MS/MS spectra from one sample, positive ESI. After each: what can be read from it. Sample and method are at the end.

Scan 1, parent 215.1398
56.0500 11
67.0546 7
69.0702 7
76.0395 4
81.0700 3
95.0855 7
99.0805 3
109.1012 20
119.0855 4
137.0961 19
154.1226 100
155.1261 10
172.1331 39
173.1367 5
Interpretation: Likely Dethiobiotin, CC1NC(=O)NC1CCCCCC(=O)O (C10H18N2O3, [M+H]+). Estimated probability 0.78. tR 129 s.
Structure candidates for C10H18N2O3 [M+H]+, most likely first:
Dethiobiotin, CC1NC(=O)NC1CCCCCC(=O)O, p=0.78
not listed, p=0.22
Annotated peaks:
m/z 172.1331 C9H18NO2+ loss of HNCO
m/z 154.1226 C9H16NO+ loss of CH3NO2
m/z 137.0961 C9H13O+ loss of CH6N2O2
m/z 119.0855 C9H11+ loss of CH8N2O3
m/z 109.1012 C8H13+
m/z 95.0855 C7H11+
m/z 69.0702 C5H9+
m/z 67.0546 C5H7+
m/z 56.0500 C3H6N+

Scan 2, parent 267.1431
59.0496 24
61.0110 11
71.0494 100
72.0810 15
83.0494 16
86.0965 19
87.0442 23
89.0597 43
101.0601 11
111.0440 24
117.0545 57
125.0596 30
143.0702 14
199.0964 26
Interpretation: Small ions: 117.0545 C5H9O3+, 101.0601 C5H9O2+, 89.0597 C4H9O2+, 87.0442 C4H7O2+, 86.0965 C5H12N+, 83.0494 C5H7O+, 72.0810 C4H10N+, 71.0494 C4H7O+, 59.0496 C3H7O+. Possible markers: 89.0597 (polyethylene glycol unit), 86.0965 (leucine or isoleucine immonium). tR 105 s.

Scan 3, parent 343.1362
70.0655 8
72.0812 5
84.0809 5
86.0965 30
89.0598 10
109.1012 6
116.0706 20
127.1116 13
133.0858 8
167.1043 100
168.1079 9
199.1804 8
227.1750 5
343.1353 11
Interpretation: Neutral losses: C6H8O6 to 167.1043. Small ions: 116.0706 C5H10NO2+, 109.1012 C8H13+, 89.0598 C4H9O2+, 86.0965 C5H12N+, 70.0655 C4H8N+. Possible markers: 86.0965 (leucine or isoleucine immonium). tR 114 s.

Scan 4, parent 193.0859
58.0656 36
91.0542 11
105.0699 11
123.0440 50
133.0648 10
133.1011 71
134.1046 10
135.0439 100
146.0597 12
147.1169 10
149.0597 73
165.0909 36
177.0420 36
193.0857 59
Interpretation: [M+H-H2O]+ of C11H14O4; a weak lead is Sinapyl alcohol, COc1cc(C=CCO)cc(OC)c1O or something close to it. This scan alone may not settle the call. Estimated probability 0.60. tR 140 s.
Structure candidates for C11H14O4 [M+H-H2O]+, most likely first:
Sinapyl alcohol, COc1cc(C=CCO)cc(OC)c1O, p=0.26
not listed, p=0.74
Annotated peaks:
m/z 193.0857 C11H13O3+ (precursor)
m/z 165.0909 C10H13O2+ loss of CO
m/z 149.0597 C9H9O2+ loss of C2H4O
m/z 135.0439 C8H7O2+ loss of C3H6O
m/z 133.0648 C9H9O+ loss of C2H4O2
m/z 123.0440 C7H7O2+ loss of C4H6O
m/z 105.0699 C8H9+ loss of C3H4O3
m/z 91.0542 C7H7+

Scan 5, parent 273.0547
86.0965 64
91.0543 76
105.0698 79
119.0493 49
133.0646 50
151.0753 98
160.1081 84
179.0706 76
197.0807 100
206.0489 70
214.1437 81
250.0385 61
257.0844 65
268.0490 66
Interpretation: Small ions: 105.0698 C8H9+, 91.0543 C7H7+. Possible markers: 91.0543 (benzyl or tropylium). tR 112 s.

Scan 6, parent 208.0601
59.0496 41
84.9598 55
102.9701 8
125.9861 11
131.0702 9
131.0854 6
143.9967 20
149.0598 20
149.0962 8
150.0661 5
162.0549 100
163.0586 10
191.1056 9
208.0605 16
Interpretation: Ion C10H10NO4+, likely [M+H]+ of C10H9NO4; structure open. tR 110 s.

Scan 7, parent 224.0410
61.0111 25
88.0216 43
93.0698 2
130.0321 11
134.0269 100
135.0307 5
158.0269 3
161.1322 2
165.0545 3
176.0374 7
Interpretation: Tentatively 2-acetamido-3-(methylsulfanylmethylsulfanyl)propanoic acid, CSCSCC(NC(C)=O)C(=O)O (C7H13NO3S2, [M+H]+). Estimated probability 0.68. tR 104 s.
Structure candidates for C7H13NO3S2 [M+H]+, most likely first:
2-acetamido-3-(methylsulfanylmethylsulfanyl)propanoic acid, CSCSCC(NC(C)=O)C(=O)O, p=0.68
not listed, p=0.32
Annotated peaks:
m/z 176.0374 C6H10NO3S+ loss of CH4S
m/z 134.0269 C4H8NO2S+ loss of C3H6OS
m/z 130.0321 C5H8NOS+ loss of C2H6O2S
m/z 88.0216 C3H6NS+
m/z 61.0111 C2H5S+

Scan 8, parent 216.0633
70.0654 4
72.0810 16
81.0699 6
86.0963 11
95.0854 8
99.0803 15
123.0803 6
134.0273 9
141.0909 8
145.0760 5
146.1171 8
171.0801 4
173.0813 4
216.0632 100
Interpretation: Ion formula C10H11NNaO3+; adduct and structure open. Another ion of the same compound would help confirm this. tR 110 s.

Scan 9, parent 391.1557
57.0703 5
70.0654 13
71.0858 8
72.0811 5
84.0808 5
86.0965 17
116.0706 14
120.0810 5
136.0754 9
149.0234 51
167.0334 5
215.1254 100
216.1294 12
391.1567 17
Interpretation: Neutral losses: C6H8O6 to 215.1254. Small ions: 120.0810 C8H10N+, 116.0706 C5H10NO2+, 86.0965 C5H12N+, 72.0811 C4H10N+, 71.0858 C5H11+, 70.0654 C4H8N+, 57.0703 C4H9+. Possible markers: 86.0965 (leucine or isoleucine immonium). tR 108 s.

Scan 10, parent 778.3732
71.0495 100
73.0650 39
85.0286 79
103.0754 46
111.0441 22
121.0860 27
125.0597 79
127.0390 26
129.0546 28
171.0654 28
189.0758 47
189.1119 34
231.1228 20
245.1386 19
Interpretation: Small ions: 121.0860 C5H13O3+, 111.0441 C6H7O2+, 103.0754 C5H11O2+, 85.0286 C4H5O2+, 73.0650 C4H9O+, 71.0495 C4H7O+. tR 126 s.

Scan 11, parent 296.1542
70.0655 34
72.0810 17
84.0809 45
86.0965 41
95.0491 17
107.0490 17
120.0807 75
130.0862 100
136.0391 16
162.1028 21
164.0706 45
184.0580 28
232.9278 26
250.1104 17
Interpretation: Small ions: 120.0807 C8H10N+, 86.0965 C5H12N+, 84.0809 C5H10N+, 72.0810 C4H10N+, 70.0655 C4H8N+. Possible markers: 120.0807 (phenylalanine immonium), 86.0965 (leucine or isoleucine immonium), 84.0809 (lysine or pipecolate immonium). tR 111 s.

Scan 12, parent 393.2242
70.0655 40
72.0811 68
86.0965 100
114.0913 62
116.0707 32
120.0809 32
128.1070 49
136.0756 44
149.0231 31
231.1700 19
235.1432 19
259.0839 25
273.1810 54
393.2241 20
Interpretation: Tentative composition C17H33N2O8+. This scan alone may not settle the call. Estimated probability 0.56. tR 136 s.
Annotated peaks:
m/z 393.2241 C17H33N2O8+ (precursor)
m/z 273.1810 C13H25N2O4+
m/z 231.1700 C11H23N2O3+
m/z 149.0231 C8H5O3+
m/z 136.0756 C8H10NO+
m/z 128.1070 C7H14NO+
m/z 120.0809 C8H10N+
m/z 116.0707 C5H10NO2+
m/z 114.0913 C6H12NO+
m/z 86.0965 C5H12N+
m/z 72.0811 C4H10N+
m/z 70.0655 C4H8N+

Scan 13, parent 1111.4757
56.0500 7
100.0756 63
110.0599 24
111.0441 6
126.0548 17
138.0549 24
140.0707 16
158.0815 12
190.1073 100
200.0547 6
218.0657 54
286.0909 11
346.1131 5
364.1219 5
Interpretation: Small ions: 158.0815 C7H12NO3+, 140.0707 C7H10NO2+, 56.0500 C3H6N+. tR 106 s.

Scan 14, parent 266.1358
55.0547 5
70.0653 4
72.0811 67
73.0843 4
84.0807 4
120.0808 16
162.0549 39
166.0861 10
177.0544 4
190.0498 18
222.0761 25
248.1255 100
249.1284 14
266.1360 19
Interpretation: Neutral losses: H2O to 248.1255. Small ions: 72.0811 C4H10N+. Formula candidates: C12H21NNaO4+, score 0.38. tR 137 s.

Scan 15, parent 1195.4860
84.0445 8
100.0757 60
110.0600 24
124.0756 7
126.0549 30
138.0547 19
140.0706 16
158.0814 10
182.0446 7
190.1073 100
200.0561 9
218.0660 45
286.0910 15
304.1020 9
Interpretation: Small ions: 158.0814 C7H12NO3+, 140.0706 C7H10NO2+, 84.0445 C4H6NO+. tR 119 s.

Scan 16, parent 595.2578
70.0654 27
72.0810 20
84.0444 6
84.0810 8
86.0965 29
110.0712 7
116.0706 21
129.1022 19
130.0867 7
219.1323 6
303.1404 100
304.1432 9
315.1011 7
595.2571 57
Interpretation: Small ions: 130.0867 C6H12NO2+, 116.0706 C5H10NO2+, 86.0965 C5H12N+, 84.0810 C5H10N+, 84.0444 C4H6NO+, 72.0810 C4H10N+, 70.0654 C4H8N+. Possible markers: 86.0965 (leucine or isoleucine immonium), 70.0654 (proline immonium). tR 116 s.

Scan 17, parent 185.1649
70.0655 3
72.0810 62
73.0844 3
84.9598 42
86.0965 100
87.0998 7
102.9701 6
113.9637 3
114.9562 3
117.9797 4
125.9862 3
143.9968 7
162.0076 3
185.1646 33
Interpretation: Tentative composition C10H21N2O+. May be an in-source fragment. Estimated probability 0.90. tR 103 s.
Annotated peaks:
m/z 185.1646 C10H21N2O+ (precursor)
m/z 86.0965 C5H12N+ loss of C5H9NO
m/z 72.0810 C4H10N+

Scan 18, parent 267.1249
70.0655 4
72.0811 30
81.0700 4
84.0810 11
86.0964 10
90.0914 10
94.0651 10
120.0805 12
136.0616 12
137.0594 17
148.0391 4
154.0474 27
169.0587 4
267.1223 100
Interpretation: Small ions: 120.0805 C8H10N+, 94.0651 C6H8N+, 86.0964 C5H12N+, 84.0810 C5H10N+, 81.0700 C6H9+, 72.0811 C4H10N+, 70.0655 C4H8N+. Possible markers: 120.0805 (phenylalanine immonium), 86.0964 (leucine or isoleucine immonium), 84.0810 (lysine or pipecolate immonium). tR 115 s.

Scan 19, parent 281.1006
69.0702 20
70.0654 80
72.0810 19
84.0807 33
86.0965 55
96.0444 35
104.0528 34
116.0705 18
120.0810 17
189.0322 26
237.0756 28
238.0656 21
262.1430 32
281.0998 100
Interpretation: Tentative composition C10H13N6O4+. The call may need more than this one scan. Estimated probability 0.69. tR 109 s.
Structure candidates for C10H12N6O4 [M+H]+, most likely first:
3-hydroxy-2-(7H-purin-6-ylcarbamoylamino)butanoic acid, CC(O)C(NC(=O)Nc1ncnc2nc[nH]c12)C(=O)O, p=0.46
not listed, p=0.54
Annotated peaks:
m/z 281.0998 C10H13N6O4+ (precursor)
m/z 116.0705 C5H10NO2+
m/z 96.0444 C5H6NO+
m/z 84.0807 C5H10N+
m/z 72.0810 C4H10N+
m/z 70.0654 C4H8N+
m/z 69.0702 C5H9+

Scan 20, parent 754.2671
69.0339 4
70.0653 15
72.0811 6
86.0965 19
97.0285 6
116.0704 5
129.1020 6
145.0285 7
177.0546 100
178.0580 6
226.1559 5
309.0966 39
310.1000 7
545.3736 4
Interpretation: Small ions: 97.0285 C5H5O2+, 86.0965 C5H12N+, 72.0811 C4H10N+, 70.0653 C4H8N+. Possible markers: 86.0965 (leucine or isoleucine immonium), 70.0653 (proline immonium). tR 136 s.

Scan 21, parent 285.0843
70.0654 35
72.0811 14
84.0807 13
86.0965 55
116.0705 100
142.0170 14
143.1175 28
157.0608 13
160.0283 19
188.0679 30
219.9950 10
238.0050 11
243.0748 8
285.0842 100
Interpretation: Small ions: 157.0608 C6H9N2O3+, 116.0705 C5H10NO2+, 86.0965 C5H12N+, 84.0807 C5H10N+, 72.0811 C4H10N+, 70.0654 C4H8N+. Possible markers: 86.0965 (leucine or isoleucine immonium), 70.0654 (proline immonium). Formula candidates: C8H18N2O7P+, score 0.28. tR 107 s.

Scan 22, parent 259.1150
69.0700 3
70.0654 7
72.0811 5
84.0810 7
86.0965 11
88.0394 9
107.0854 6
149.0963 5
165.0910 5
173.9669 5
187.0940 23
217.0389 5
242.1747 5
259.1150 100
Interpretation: Small ions: 149.0963 C10H13O+, 107.0854 C8H11+, 88.0394 C3H6NO2+, 86.0965 C5H12N+, 84.0810 C5H10N+, 72.0811 C4H10N+, 70.0654 C4H8N+, 69.0700 C5H9+. Possible markers: 86.0965 (leucine or isoleucine immonium), 84.0810 (lysine or pipecolate immonium), 70.0654 (proline immonium). tR 104 s.

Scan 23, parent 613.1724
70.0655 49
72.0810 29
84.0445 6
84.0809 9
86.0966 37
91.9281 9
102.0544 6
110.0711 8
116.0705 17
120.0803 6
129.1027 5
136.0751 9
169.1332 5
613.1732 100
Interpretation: Small ions: 129.1027 C6H13N2O+, 120.0803 C8H10N+, 116.0705 C5H10NO2+, 110.0711 C5H8N3+, 102.0544 C4H8NO2+, 86.0966 C5H12N+, 84.0809 C5H10N+, 84.0445 C4H6NO+, 72.0810 C4H10N+, 70.0655 C4H8N+. Possible markers: 110.0711 (histidine immonium), 86.0966 (leucine or isoleucine immonium), 84.0809 (lysine or pipecolate immonium). tR 135 s.

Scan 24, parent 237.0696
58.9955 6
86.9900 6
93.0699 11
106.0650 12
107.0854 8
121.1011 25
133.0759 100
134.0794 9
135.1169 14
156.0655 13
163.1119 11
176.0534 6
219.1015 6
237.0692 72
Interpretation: Tentative composition C11H13N2O2S+. The call may need more than this one scan. Estimated probability 0.78. tR 139 s.
Annotated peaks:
m/z 237.0692 C11H13N2O2S+ (precursor)
m/z 176.0534 C10H10NS+ loss of CH3NO2
m/z 133.0759 C8H9N2+
m/z 121.1011 C9H13+
m/z 107.0854 C8H11+
m/z 106.0650 C7H8N+
m/z 93.0699 C7H9+
m/z 86.9900 C3H3OS+
m/z 58.9955 C2H3S+

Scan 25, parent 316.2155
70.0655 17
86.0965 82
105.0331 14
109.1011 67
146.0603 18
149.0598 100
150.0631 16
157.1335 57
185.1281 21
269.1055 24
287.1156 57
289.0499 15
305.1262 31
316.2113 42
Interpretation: Small ions: 109.1011 C8H13+, 86.0965 C5H12N+, 70.0655 C4H8N+. Possible markers: 86.0965 (leucine or isoleucine immonium), 70.0655 (proline immonium). tR 132 s.

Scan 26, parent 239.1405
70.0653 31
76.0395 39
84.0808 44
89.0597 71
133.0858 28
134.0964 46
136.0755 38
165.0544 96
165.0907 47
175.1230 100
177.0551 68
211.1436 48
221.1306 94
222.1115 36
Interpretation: Neutral losses: H2O to 221.1306. Small ions: 134.0964 C9H12N+, 89.0597 C4H9O2+, 84.0808 C5H10N+, 76.0395 C2H6NO2+, 70.0653 C4H8N+. Possible markers: 89.0597 (polyethylene glycol unit), 84.0808 (lysine or pipecolate immonium), 70.0653 (proline immonium). tR 115 s.

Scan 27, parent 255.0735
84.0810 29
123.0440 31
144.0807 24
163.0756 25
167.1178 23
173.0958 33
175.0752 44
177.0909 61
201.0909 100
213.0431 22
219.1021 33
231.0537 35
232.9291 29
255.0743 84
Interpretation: Small ions: 144.0807 C10H10N+, 84.0810 C5H10N+. Possible markers: 84.0810 (lysine or pipecolate immonium). tR 136 s.

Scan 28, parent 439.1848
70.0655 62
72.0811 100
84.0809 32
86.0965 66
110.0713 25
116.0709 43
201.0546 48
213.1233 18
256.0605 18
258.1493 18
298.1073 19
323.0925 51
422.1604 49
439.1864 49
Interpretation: Tentative composition C24H27N2O6+. Another ion of the same compound would help confirm this. Estimated probability 0.58. tR 125 s.
Annotated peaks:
m/z 439.1864 C24H27N2O6+ (precursor)
m/z 422.1604 C24H24NO6+ loss of NH3
m/z 323.0925 C19H15O5+
m/z 298.1073 C17H16NO4+
m/z 258.1493 C16H20NO2+
m/z 256.0605 C14H10NO4+
m/z 213.1233 C10H17N2O3+
m/z 201.0546 C12H9O3+
m/z 116.0709 C5H10NO2+
m/z 86.0965 C5H12N+
m/z 84.0809 C5H10N+
m/z 72.0811 C4H10N+
m/z 70.0655 C4H8N+

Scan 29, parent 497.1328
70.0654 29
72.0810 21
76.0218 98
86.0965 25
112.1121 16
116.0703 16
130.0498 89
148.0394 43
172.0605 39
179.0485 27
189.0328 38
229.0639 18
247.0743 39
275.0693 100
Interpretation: Ion C20H25N4O9S+, likely [M+H]+ of C20H24N4O9S; structure open. Estimated probability 0.81. tR 130 s.
Structure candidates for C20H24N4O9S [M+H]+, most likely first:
CC(=O)NC(CCC(=O)NC(CSC(=O)c1ccccc1NC=O)C(=O)NCC(=O)O)C(=O)O (in silico), p=0.17
not listed, p=0.83
Annotated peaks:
m/z 172.0605 C7H10NO4+
m/z 148.0394 C8H6NO2+
m/z 130.0498 C5H8NO3+
m/z 116.0703 C5H10NO2+
m/z 112.1121 C7H14N+
m/z 86.0965 C5H12N+
m/z 76.0218 C2H6NS+
m/z 72.0810 C4H10N+
m/z 70.0654 C4H8N+

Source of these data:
Species: Mus musculus
Acquired on: Q Exactive
Material: feces
Strain: C57BL/6N
Method: C18 UHPLC, Q Exactive, positive mode
Study: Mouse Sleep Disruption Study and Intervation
